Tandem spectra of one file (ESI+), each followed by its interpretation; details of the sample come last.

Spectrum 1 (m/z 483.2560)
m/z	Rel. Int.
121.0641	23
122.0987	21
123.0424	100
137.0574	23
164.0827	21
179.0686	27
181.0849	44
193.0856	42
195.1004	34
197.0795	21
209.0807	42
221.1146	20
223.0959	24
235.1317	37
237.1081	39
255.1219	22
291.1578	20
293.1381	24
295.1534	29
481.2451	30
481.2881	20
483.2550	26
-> Tentative formulas, best first: C23H40NaO9+ (score 0.12, explains 87%). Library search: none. Retention time: 423 s.

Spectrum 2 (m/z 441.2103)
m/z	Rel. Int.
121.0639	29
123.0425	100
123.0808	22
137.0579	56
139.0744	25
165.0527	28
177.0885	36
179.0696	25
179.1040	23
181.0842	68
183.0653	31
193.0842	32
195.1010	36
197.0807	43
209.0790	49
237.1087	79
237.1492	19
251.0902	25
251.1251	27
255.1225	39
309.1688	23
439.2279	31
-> C20H34NaO9+; most likely C20H34O9 as [M+Na]+. No structure assigned. A better scan would help confirm this. Estimated probability 0.74. Retention time: 410 s.
Assigned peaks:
251.1251 C12H20NaO4+
251.0902 C11H16NaO5+
237.1492 C14H21O3+
179.1040 C9H16NaO2+
177.0885 C9H14NaO2+
139.0744 C8H11O2+
123.0808 C8H11O+

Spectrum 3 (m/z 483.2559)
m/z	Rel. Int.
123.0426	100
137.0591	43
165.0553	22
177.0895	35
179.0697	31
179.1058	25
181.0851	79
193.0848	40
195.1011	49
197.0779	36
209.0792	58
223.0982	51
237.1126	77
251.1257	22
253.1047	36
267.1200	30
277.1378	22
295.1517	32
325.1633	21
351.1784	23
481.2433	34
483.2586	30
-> Formula: undetermined. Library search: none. Retention time: 422 s.

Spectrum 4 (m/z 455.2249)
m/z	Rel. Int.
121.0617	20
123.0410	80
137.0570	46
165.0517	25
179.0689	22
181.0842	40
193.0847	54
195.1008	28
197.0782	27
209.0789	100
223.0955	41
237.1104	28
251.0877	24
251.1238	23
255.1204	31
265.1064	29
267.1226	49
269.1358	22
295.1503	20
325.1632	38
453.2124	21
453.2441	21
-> C21H36NaO9+; most likely C21H36O9 as [M+Na]+. No structure assigned. A better scan would help confirm this. Estimated probability 0.74. Retention time: 431 s.
Assigned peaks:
251.1238 C12H20NaO4+
251.0877 C11H16NaO5+

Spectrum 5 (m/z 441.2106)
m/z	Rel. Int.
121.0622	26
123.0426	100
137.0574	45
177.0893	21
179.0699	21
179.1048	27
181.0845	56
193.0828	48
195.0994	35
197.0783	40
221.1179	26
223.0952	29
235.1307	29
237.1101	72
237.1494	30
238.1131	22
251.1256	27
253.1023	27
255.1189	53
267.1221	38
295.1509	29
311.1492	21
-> Best ion formula, uncertain: C20H34NaO9+. A better scan would help confirm this. Estimated probability 0.79. Retention time: 409 s.
Assigned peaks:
311.1492 C16H23O6+
237.1494 C14H21O3+
221.1179 C13H17O3+
179.1048 C9H16NaO2+

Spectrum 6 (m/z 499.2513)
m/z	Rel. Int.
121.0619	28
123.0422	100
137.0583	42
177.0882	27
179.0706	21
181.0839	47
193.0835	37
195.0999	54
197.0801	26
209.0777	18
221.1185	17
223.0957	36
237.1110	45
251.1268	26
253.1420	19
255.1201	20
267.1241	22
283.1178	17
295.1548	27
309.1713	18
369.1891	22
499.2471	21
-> Tentative formulas, best first: C23H40NaO10+ (score 0.16, explains 100%). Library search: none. Retention time: 416 s.

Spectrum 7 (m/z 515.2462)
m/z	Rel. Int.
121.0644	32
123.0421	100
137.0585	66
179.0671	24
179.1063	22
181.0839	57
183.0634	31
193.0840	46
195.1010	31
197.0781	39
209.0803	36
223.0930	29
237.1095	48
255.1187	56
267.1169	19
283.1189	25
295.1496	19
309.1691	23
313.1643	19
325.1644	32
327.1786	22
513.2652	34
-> Best ion formula, uncertain: C21H35N6O9+. The call may need more than this one scan. Estimated probability 0.74. Retention time: 409 s.
Assigned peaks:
313.1643 C16H25O6+
179.1063 C11H15O2+

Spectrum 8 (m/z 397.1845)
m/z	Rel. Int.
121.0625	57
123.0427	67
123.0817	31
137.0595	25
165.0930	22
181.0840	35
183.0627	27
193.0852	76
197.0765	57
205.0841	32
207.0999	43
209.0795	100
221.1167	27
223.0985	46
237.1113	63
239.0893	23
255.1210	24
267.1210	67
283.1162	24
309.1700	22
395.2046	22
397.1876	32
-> C18H30NaO8+; most likely C18H30O8 as [M+Na]+. No structure assigned. A better scan would help confirm this. Estimated probability 0.84. Retention time: 427 s.
Assigned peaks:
309.1700 C17H25O5+ (loss of CH5NaO3)
221.1167 C13H17O3+

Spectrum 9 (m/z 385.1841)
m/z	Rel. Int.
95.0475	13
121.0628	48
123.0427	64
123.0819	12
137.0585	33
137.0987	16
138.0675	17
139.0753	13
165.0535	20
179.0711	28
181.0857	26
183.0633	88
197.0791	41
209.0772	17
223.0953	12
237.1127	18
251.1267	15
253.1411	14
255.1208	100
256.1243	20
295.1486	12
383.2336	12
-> Best ion formula, uncertain: C17H30NaO8+. Estimated probability 0.60. Retention time: 404 s.
Assigned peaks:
139.0753 C8H11O2+
138.0675 C8H10O2+•
95.0475 C4H8NaO+

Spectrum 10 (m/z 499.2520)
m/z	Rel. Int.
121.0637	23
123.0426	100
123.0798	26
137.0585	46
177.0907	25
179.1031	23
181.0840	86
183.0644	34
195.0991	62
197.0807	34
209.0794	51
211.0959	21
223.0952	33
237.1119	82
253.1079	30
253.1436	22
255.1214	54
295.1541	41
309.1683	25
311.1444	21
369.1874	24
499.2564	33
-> Tentative formulas, best first: C23H40NaO10+ (score 0.16, explains 100%). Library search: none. Retention time: 420 s.

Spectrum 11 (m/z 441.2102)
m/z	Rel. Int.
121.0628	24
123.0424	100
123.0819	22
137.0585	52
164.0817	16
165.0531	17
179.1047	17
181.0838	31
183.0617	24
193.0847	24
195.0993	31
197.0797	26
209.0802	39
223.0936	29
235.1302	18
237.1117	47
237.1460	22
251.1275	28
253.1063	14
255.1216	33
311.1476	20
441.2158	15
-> C20H34NaO9+; most likely C20H34O9 as [M+Na]+. No structure assigned. A better scan would help confirm this. Estimated probability 0.77. Retention time: 405 s.
Assigned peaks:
251.1275 C14H19O4+
237.1460 C12H22NaO3+
179.1047 C9H16NaO2+
164.0817 C10H12O2+•

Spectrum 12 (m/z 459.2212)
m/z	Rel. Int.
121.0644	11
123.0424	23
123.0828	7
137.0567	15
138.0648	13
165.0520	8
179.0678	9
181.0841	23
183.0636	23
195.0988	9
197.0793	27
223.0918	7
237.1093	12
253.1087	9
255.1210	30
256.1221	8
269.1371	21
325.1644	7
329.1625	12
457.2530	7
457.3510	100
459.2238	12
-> Reads as magnesium adduct ion (MgC16H38N3O8Cl+). Estimated probability 0.85. Retention time: 431 s.

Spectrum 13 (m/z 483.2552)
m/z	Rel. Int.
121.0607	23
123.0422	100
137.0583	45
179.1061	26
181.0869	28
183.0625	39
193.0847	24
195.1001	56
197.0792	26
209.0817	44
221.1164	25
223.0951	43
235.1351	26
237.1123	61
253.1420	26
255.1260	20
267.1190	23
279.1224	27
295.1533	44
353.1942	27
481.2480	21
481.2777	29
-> Best ion formula, uncertain: C23H40NaO9+. A better scan would help confirm this. Estimated probability 0.62. Retention time: 430 s.
Assigned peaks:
221.1164 C13H17O3+
179.1061 C11H15O2+

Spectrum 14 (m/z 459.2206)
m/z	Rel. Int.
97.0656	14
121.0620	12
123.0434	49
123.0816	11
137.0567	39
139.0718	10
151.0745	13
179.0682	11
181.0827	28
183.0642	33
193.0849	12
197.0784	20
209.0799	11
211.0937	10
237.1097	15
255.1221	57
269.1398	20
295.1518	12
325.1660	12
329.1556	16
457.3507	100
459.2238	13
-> Reads as magnesium adduct ion (MgC16H38N3O8Cl+). Estimated probability 0.85. Retention time: 420 s.

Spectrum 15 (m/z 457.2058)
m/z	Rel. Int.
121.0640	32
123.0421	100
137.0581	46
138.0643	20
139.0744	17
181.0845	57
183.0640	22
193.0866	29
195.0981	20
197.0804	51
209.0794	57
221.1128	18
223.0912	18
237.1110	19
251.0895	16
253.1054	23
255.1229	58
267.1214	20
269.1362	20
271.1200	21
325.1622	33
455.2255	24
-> C20H34NaO10+; most likely C20H34O10 as [M+Na]+. No structure assigned. A better scan would help confirm this. Estimated probability 0.70. Retention time: 405 s.
Assigned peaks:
325.1622 C15H26NaO6+
221.1128 C11H18NaO3+
139.0744 C8H11O2+

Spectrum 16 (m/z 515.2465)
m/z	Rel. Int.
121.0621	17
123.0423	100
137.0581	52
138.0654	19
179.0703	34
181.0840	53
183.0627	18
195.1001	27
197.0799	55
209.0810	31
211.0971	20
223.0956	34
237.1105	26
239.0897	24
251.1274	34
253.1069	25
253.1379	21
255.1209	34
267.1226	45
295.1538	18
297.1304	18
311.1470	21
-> Best ion formula, uncertain: C21H35N6O9+. The call may need more than this one scan. Estimated probability 0.73. Retention time: 426 s.
Assigned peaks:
138.0654 C6H8N3O+

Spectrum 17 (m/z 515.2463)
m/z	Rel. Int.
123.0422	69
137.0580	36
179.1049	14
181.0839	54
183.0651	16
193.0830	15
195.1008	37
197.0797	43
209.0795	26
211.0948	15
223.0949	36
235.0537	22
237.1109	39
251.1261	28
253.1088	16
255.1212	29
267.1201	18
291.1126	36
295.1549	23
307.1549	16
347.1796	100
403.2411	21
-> Best ion formula, uncertain: C21H35N6O9+. The call may need more than this one scan. Estimated probability 0.63. Retention time: 411 s.
Assigned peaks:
403.2411 C19H35N2O7+

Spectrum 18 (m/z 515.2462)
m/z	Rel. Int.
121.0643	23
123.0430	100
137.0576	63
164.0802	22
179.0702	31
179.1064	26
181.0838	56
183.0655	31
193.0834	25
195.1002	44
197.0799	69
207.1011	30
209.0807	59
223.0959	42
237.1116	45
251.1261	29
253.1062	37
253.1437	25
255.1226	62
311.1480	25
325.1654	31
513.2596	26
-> Best ion formula, uncertain: C21H35N6O9+. The call may need more than this one scan. Estimated probability 0.68. Retention time: 422 s.
Assigned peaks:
311.1480 C16H23O6+
207.1011 C12H15O3+
179.1064 C11H15O2+

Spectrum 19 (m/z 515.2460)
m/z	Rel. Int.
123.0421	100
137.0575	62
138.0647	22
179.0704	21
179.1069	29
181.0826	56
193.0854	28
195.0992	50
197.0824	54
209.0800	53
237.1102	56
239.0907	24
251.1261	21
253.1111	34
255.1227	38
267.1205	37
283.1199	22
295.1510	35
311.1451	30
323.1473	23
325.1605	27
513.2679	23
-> Best ion formula, uncertain: C21H35N6O9+. The call may need more than this one scan. Estimated probability 0.67. Retention time: 404 s.
Assigned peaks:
179.1069 C11H15O2+

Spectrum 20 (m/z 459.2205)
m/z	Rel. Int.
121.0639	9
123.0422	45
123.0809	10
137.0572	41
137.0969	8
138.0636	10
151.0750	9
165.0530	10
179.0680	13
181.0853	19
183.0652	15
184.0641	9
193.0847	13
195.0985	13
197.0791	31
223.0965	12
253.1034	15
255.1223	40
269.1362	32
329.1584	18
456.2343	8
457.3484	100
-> Reads as magnesium adduct ion (MgC16H38N3O8Cl+). Estimated probability 0.85. Retention time: 428 s.

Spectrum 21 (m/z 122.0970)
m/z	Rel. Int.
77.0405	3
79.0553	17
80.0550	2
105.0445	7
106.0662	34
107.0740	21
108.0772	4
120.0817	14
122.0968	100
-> Best ion formula, uncertain: C8H12N+. A better scan would help confirm this. Retention time: 403 s.

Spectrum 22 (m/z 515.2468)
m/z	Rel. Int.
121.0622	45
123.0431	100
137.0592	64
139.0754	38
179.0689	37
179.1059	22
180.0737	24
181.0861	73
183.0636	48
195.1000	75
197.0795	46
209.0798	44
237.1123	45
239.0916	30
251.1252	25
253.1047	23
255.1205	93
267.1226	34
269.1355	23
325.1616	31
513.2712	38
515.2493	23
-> Best ion formula, uncertain: C21H35N6O9+. The call may need more than this one scan. Estimated probability 0.65. Retention time: 424 s.
Assigned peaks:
515.2493 precursor
251.1252 C10H15N6O2+
179.1059 C11H15O2+
139.0754 C8H11O2+

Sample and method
Species: Scopulariopsis fusca
Instrument: impact HD
Preparation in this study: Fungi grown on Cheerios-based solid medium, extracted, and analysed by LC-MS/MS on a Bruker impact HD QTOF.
This injection: medium: Cheerios-based medium; material: fungal culture extract
Project: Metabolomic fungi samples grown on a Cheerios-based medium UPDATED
